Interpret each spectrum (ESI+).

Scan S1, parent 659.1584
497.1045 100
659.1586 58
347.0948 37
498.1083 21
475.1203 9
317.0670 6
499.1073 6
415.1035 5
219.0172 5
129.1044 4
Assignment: Ion C29H32NaO16+, likely [M+Na]+ of C29H32O16; structure open. Observed at 231 s.
Chance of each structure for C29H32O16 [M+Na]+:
  Germanasim E, COc1c2c(cc3occ(-c4ccc(OC5OC(COC6OC(CO)C(O)C(O)C6O)C(O)C(O)C5O)cc4)c(=O)c13)OCO2 0.11
  other 0.89

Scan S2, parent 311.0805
156.0757 100 C6H10N3O2+ (*Nc1cc(OC)nc(OC)n1)
156.0111 51 C6H6NO2S+ (*S(=O)(=O)c1ccc(N)cc1)
108.0433 32 C6H6NO+
311.0786 22 C12H15N4O4S+ (precursor)
92.0498 17 C6H6N+ (*c1ccc(N)cc1)
245.1030 15 C12H13N4O2+ loss of H2O2S
155.0679 9
154.0605 9 C6H8N3O2+ (*Nc1cc(OC)nc(OC)n1)
173.0577 8
218.0207 7 C6H8N3O4S+ (*S(=O)(=O)Nc1cc(OC)nc(OC)n1)
Assignment: Likely Sulfadimethoxine, COc1cc(NS(=O)(=O)c2ccc(N)cc2)nc(OC)n1 (C12H14N4O4S, [M+H]+). Likely class: Benzene and substituted derivatives. Observed at 260 s.
Chance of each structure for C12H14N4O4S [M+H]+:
  Sulfadimethoxine, COc1cc(NS(=O)(=O)c2ccc(N)cc2)nc(OC)n1 0.79
  sulphamoprine, COc1cc(OC)nc(NS(=O)(=O)c2ccc(N)cc2)n1 0.09
  Sulfadoxine, COc1ncnc(NS(=O)(=O)c2ccc(N)cc2)c1OC 0.05
  other 0.07

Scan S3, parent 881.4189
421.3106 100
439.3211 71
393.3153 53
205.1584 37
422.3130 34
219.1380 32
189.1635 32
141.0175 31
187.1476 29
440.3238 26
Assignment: Not annotated. Observed at 289 s.

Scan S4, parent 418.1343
168.0648 100 C8H10NO3+
242.1017 78 C11H16NO5+ loss of C6H8O6
140.0695 40 C7H10NO2+
224.0898 22 C11H14NO4+ loss of C6H10O7
169.0686 9
243.1033 9
150.0541 6 C8H8NO2+
141.0171 5 C6H5O4+
418.1342 4 C17H24NO11+ (precursor)
122.0587 4 C7H8NO+
Assignment: Ion C17H24NO11+, likely [M+H]+ of C17H23NO11; structure open. Observed at 37 s.

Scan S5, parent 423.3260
187.1472 100 C14H19+
173.1315 76 C13H17+
149.1312 58 C11H17+
119.0849 48 C9H11+
191.1790 38 C14H23+
219.1378 37 C14H19O2+
175.1473 37 C13H19+
133.1005 36 C10H13+
135.1160 36 C10H15+
145.0997 35 C11H13+
Assignment: The ion is C29H43O2+. A better scan would help confirm this. Observed at 312 s.

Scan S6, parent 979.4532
979.4507 100 C47H72NaO20+ (precursor)
361.0368 81
439.3562 21 C30H47O2+
977.4395 20
440.3593 18 C28H49NaO2+•
641.4026 15
362.0423 9
203.0151 8 C5H8NaO7+
191.1775 7 C14H23+
441.3603 6
Assignment: Likely Betavulgaroside III, CC1(C)CCC2(C(=O)OC3OC(CO)C(O)C(O)C3O)CCC3(C)C(=CCC4C5(C)CCC(OC6OC(C(=O)O)C(O)C(OC(OCC(=O)O)C(O)C(=O)O)C6O)C(C)(C)C5CCC43C)C2C1 or a close isomer (C47H72O20, [M+Na]+). Likely class: Prenol lipids. Observed at 329 s.
Chance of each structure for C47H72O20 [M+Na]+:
  Betavulgaroside III, CC1(C)CCC2(C(=O)OC3OC(CO)C(O)C(O)C3O)CCC3(C)C(=CCC4C5(C)CCC(OC6OC(C(=O)O)C(O)C(OC(OCC(=O)O)C(O)C(=O)O)C6O)C(C)(C)C5CCC43C)C2C1 0.76
  other 0.24

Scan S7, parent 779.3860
423.3260 100 C29H43O2+
191.1791 70 C14H23+
424.3286 39
141.0175 34 C6H5O4+
233.1539 30 C15H21O2+
439.3565 28 C30H47O2+
203.1784 26 C15H23+
189.1648 26
187.1479 26 C14H19+
219.1367 20 C14H19O2+
Assignment: Ion formula probably C40H59O15+. Observed at 315 s.

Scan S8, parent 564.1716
177.0542 100 C10H9O3+
427.1234 41 C19H23O11+ loss of C7H7NO2
251.0919 25 C13H15O5+
428.1312 10 C22H22NO8+ loss of C4H8O5
145.0295 8
252.0948 6
178.0581 5
212.0916 5 C10H14NO4+
388.1404 5
138.0558 4
Assignment: Ion C26H30NO13+, likely [M+H]+ of C26H29NO13; structure open. Observed at 257 s.

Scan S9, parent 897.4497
409.3469 100 C29H45O+
437.3400 96 C30H45O2+
455.3535 65
203.1776 34 C15H23+
410.3515 32
189.1618 31 C14H21+
438.3455 29
141.0164 21 C6H5O4+
149.1317 20 C11H17+
247.1704 18
Assignment: Ion C45H69O18+, likely [M+H]+ of C45H68O18; structure open. Likely class: Prenol lipids. Observed at 307 s.

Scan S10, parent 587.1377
587.1364 100 C26H28NaO14+ (precursor)
455.0967 25 C23H19O10+ loss of C3H9NaO4
313.0701 22 C17H13O6+
433.1088 18
435.0587 12
405.0503 11
387.0397 11
467.0975 9 C24H19O10+ loss of C2H9NaO4
456.0946 7
335.0578 7
Assignment: [M+Na]+ of C26H28O14; a weak lead is O=c1cc(-c2ccc(O)cc2)oc2c(C3OC(CO)C(O)C(O)C3OC3OC(CO)C(O)C3O)c(O)cc(O)c12 or something close to it. Another ion of the same compound would help confirm this. Observed at 224 s.

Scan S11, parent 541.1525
379.0995 100
541.1522 55 C22H30NaO14+ (precursor)
380.1057 19
203.0514 14 C6H12NaO6+
177.0536 9 C10H9O3+
185.0414 6 C6H10NaO5+
381.1123 4
361.0959 4
Assignment: [M+Na]+ of C22H30O14; a weak lead is COc1cc(C=CC(=O)OCC2OC(CO)(OC3OC(CO)C(O)C(O)C3O)C(O)C2O)ccc1O or something close to it. Likely class: Cinnamic acids and derivatives. Observed at 198 s.
Chance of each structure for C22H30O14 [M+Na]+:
  Arillatose B, COc1cc(C=CC(=O)OCC2OC(OC3(CO)OC(CO)C(O)C3O)C(O)C(O)C2O)ccc1O 0.17
  COc1cc(C=CC(=O)OCC2OC(CO)(OC3OC(CO)C(O)C(O)C3O)C(O)C2O)ccc1O 0.06
  Sibiricose A5, COc1cc(C=CC(=O)OC2C(O)C(CO)OC2(CO)OC2OC(CO)C(O)C(O)C2O)ccc1O 0.05
  other 0.72

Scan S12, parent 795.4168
439.3564 100 C30H47O2+
191.1789 69 C14H23+
203.1790 58 C15H23+
141.0176 37 C6H5O4+
440.3598 32
249.1837 30 C16H25O2+
159.0277 29 C6H7O5+
205.1940 20 C15H25+
393.3526 17
263.0386 16 C9H11O9+
Assignment: [M+H]+ of C41H62O15; a weak lead is Betavulgaroside IV, CC1(C)CCC2(C(=O)O)CCC3(C)C(=CCC4C5(C)CCC(OC6OC(C(=O)O)C(O)C(OC(OCC(=O)O)C(O)C(=O)O)C6O)C(C)(C)C5CCC43C)C2C1 or something close to it. Observed at 328 s.
Chance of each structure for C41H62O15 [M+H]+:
  Betavulgaroside IV, CC1(C)CCC2(C(=O)O)CCC3(C)C(=CCC4C5(C)CCC(OC6OC(C(=O)O)C(O)C(OC(OCC(=O)O)C(O)C(=O)O)C6O)C(C)(C)C5CCC43C)C2C1 0.69
  other 0.31

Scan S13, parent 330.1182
140.0696 100 C7H10NO2+ loss of C7H10O6
168.0647 91 C8H10NO3+ loss of C6H10O5
150.0555 18
122.0581 12
169.0691 7
141.0735 3
Assignment: Ion C14H20NO8+, likely [M+H]+ of C14H19NO8; structure open. Observed at 23 s.
Chance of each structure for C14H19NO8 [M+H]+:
  COc1ccc(NC=O)c(OC2OC(CO)C(O)C(O)C2O)c1 (in silico) 0.13
  Lithospermoside, N#CC=C1C=CC(O)C(O)C1OC1OC(CO)C(O)C(O)C1O 0.06
  other 0.81

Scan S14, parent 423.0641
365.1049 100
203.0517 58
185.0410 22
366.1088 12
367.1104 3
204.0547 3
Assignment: Formula candidates: C14H21ClNaO11+ (score 0.11, explains 81%). Observed at 18 s.

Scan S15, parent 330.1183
140.0701 100 C7H10NO2+ loss of C7H10O6
168.0641 75 C8H10NO3+ loss of C6H10O5
166.0848 29 C9H12NO2+ loss of C5H8O6
150.0544 10 C8H8NO2+ loss of C6H12O6
141.0746 9
122.0610 8
328.1407 8
167.0856 7
312.1074 6 C14H18NO7+ loss of H2O
169.0640 5 C12H9O+ loss of C2H11NO7
Assignment: Ion C14H20NO8+, likely [M+H]+ of C14H19NO8; structure open. Observed at 25 s.
Chance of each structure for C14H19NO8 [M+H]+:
  COc1ccc(NC=O)c(OC2OC(CO)C(O)C(O)C2O)c1 (in silico) 0.13
  Lithospermoside, N#CC=C1C=CC(O)C(O)C1OC1OC(CO)C(O)C(O)C1O 0.06
  other 0.81

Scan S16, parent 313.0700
180.0047 100
313.0705 78 C17H13O6+ (precursor)
198.0149 35 C8H6O6+•
298.0463 21 C16H10O6+•
280.0359 13
181.0081 8
195.0280 6 C9H7O5+ loss of C8H6O
281.0398 3
299.0505 3
295.0584 3
Assignment: [M+H]+ of C17H12O6; a weak lead is Betavulgarin, COc1c2c(cc3occ(-c4ccccc4O)c(=O)c13)OCO2 or something close to it. Observed at 314 s.
Chance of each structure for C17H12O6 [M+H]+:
  Betavulgarin, COc1c2c(cc3occ(-c4ccccc4O)c(=O)c13)OCO2 0.40
  other 0.60

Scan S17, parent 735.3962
437.3416 100 C30H45O2+
409.3470 97 C29H45O+
203.1789 73 C15H23+
455.3524 52 C30H47O3+
141.0176 47 C6H5O4+
189.1634 47 C14H21+
149.1311 38 C11H17+
201.1626 36 C15H21+
410.3481 35
438.3446 31
Assignment: Ion C39H59O13+, likely [M+H]+ of C39H58O13; structure open. Likely class: Prenol lipids. Observed at 305 s.

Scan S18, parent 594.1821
177.0541 100 C10H9O3+
427.1228 63 C19H23O11+ loss of C8H9NO3
251.0916 30 C13H15O5+
428.1279 14
178.0578 14
145.0285 10 C9H5O2+
252.0957 7
418.1360 7
242.1000 6 C11H16NO5+
168.0648 5 C8H10NO3+
Assignment: Ion formula probably C27H32NO14+. Observed at 239 s.

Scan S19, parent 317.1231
137.0590 100 C8H9O2+ loss of C6H12O6
151.0746 42 C9H11O2+ loss of C5H10O6
203.0688 36 C12H11O3+ loss of C2H10O5
179.0698 34 C10H11O3+ loss of C4H10O5
149.0584 25 C9H9O2+ loss of C5H12O6
175.0742 24 C11H11O2+ loss of C3H10O6
161.0596 20 C10H9O2+ loss of C4H12O6
157.0636 19 C11H9O+ loss of C3H12O7
165.0545 18 C9H9O3+ loss of C5H12O5
245.0793 16 C14H13O4+ loss of H8O4
Assignment: [M+H]+ of C14H20O8; a weak lead is Hydroxytyrosol 1-O-glucoside, OCC1OC(OCCc2ccc(O)c(O)c2)C(O)C(O)C1O or something close to it. Observed at 41 s.
Chance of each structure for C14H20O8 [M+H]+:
  Hydroxytyrosol 1-O-glucoside, OCC1OC(OCCc2ccc(O)c(O)c2)C(O)C(O)C1O 0.11
  other 0.89

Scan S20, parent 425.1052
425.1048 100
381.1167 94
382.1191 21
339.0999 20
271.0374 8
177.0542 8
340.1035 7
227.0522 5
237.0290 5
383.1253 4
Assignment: The ion is C17H22NaO11+. Another ion of the same compound would help confirm this. Observed at 156 s.

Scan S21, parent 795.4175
421.3097 100 C29H41O2+
439.3204 43 C29H43O3+
141.0173 34 C6H5O4+
393.3143 32 C28H41O+
219.1375 31 C14H19O2+
189.1632 28 C14H21+
422.3125 28
205.1577 24 C14H21O+
187.1471 22 C14H19+
149.1313 22 C11H17+
Assignment: [M+H]+ of C41H62O15; a weak lead is C=C1CCC2(C(=O)OC3OC(CO)C(O)C(O)C3O)CCC3(C)C(=CCC4C5(C)CCC(OC6OC(C(=O)O)C(O)C(O)C6O)C(C)(CO)C5CCC43C)C2C1 or something close to it. Observed at 287 s.

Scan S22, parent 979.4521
361.0375 100
979.4515 93 C47H72NaO20+ (precursor)
977.4413 33
440.3607 24
439.3567 22 C30H47O2+
203.0149 14 C5H8NaO7+
641.4044 14
362.0409 12
377.0327 10
642.4097 9
Assignment: Likely Betavulgaroside III, CC1(C)CCC2(C(=O)OC3OC(CO)C(O)C(O)C3O)CCC3(C)C(=CCC4C5(C)CCC(OC6OC(C(=O)O)C(O)C(OC(OCC(=O)O)C(O)C(=O)O)C6O)C(C)(C)C5CCC43C)C2C1 or a close isomer (C47H72O20, [M+Na]+). Likely class: Prenol lipids. Observed at 330 s.
Chance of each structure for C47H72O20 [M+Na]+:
  Betavulgaroside III, CC1(C)CCC2(C(=O)OC3OC(CO)C(O)C(O)C3O)CCC3(C)C(=CCC4C5(C)CCC(OC6OC(C(=O)O)C(O)C(OC(OCC(=O)O)C(O)C(=O)O)C6O)C(C)(C)C5CCC43C)C2C1 0.77
  other 0.23

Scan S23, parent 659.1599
659.1577 100 C29H32NaO16+ (precursor)
497.1052 92
347.0954 29
498.1116 24
377.0608 7 C19H14NaO7+
475.1219 6
499.1142 6
177.0576 5
641.1491 5 C29H30NaO15+ loss of H2O
472.3229 4
Assignment: Ion C29H32NaO16+, likely [M+Na]+ of C29H32O16; structure open. Observed at 233 s.
Chance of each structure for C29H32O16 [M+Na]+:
  Germanasim E, COc1c2c(cc3occ(-c4ccc(OC5OC(COC6OC(CO)C(O)C(O)C6O)C(O)C(O)C5O)cc4)c(=O)c13)OCO2 0.11
  other 0.89

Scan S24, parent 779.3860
423.3256 100 C29H43O2+
191.1788 47 C14H23+
424.3306 33
233.1532 31 C15H21O2+
141.0175 27 C6H5O4+
189.1628 22 C14H21+
263.0379 17 C9H11O9+
187.1447 15
159.0272 14 C6H7O5+
219.1366 13 C14H19O2+
Assignment: Ion formula probably C40H59O15+. Observed at 298 s.

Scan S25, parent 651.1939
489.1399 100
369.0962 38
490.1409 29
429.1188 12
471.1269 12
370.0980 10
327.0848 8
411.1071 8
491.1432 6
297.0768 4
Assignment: Ion C30H35O16+, likely [M+H]+ of C30H34O16; structure open. Observed at 254 s.

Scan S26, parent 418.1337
168.0645 100 C8H10NO3+
140.0699 36 C7H10NO2+
242.1028 29 C11H16NO5+ loss of C6H8O6
224.0901 15 C11H14NO4+ loss of C6H10O7
243.1061 8
169.0684 7
150.0549 6 C8H8NO2+
113.0239 5 C5H5O3+
141.0203 4
122.0626 4
Assignment: Ion C17H24NO11+, likely [M+H]+ of C17H23NO11; structure open. Observed at 29 s.

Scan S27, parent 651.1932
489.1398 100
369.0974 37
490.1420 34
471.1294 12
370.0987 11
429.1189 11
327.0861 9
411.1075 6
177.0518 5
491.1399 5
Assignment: Ion C30H35O16+, likely [M+H]+ of C30H34O16; structure open. Observed at 251 s.

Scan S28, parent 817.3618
361.0365 100
817.3665 48 C40H58NaO16+ (precursor)
815.3503 16
203.0143 14 C5H8NaO7+
362.0407 12
359.0164 4
655.3459 4
241.0254 4
Assignment: Ion formula probably C40H58NaO16+. Observed at 339 s.

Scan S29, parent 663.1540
663.1536 100 C28H32NaO17+ (precursor)
347.0953 46
622.0304 11
317.0649 6 C16H13O7+
348.0971 6
498.1070 5
660.1636 4
338.0393 4
661.1721 3
497.1081 2
Assignment: [M+Na]+ of C28H32O17; a weak lead is Isorhamnetin 3-gentiobioside, COc1cc(-c2oc3cc(O)cc(O)c3c(=O)c2OC2OC(COC3OC(CO)C(O)C(O)C3O)C(O)C(O)C2O)ccc1O or something close to it. Likely class: Flavonoids. Observed at 230 s.
Chance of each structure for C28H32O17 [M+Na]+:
  Isorhamnetin 3-gentiobioside, COc1cc(-c2oc3cc(O)cc(O)c3c(=O)c2OC2OC(COC3OC(CO)C(O)C(O)C3O)C(O)C(O)C2O)ccc1O 0.17
  COc1cc(O)c2c(=O)c(OC3OC(COC4OC(CO)C(O)C(O)C4O)C(O)C(O)C3O)c(-c3ccc(O)c(O)c3)oc2c1 0.13
  other 0.70

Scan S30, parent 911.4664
423.3261 100 C29H43O2+
424.3299 33
141.0191 27
191.1787 23 C14H23+
233.1534 21 C15H21O2+
159.0269 19 C6H7O5+
163.0590 18 C6H11O5+
145.0493 16 C6H9O4+
187.1458 13 C14H19+
177.0398 12
Assignment: Ion formula probably C46H71O18+. Observed at 301 s.

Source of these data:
Source given for the study: food metagenome
MS platform: maXis
Sample: material: Chard_raw
Project: Qemistree Food data set with inputs
Keywords: food, metabolome, Global FoodOmics
